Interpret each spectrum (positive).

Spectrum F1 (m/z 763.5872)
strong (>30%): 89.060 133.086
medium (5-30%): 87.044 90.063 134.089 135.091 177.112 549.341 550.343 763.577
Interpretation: Low-mass fragments fit 89.060 C4H9O2+, 87.044 C4H7O2+. Possible markers: 89.060 (polyethylene glycol unit). No confident formula. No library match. RT = 678 s

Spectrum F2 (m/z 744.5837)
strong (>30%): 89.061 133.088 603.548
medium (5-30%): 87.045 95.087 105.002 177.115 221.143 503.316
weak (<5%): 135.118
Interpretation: Ion formula C38H82NO12+; adduct and structure open. A better scan would help confirm this. RT = 678 s

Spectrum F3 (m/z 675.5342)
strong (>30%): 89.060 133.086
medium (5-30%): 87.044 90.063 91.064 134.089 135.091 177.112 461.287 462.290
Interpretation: Low-mass fragments fit 89.060 C4H9O2+, 87.044 C4H7O2+. Possible markers: 89.060 (polyethylene glycol unit). No confident formula. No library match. RT = 679 s

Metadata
MS platform: Orbitrap ID-X
Sample metadata: run type: blank; method: Orbitrap ID-X LC-MS/MS
Data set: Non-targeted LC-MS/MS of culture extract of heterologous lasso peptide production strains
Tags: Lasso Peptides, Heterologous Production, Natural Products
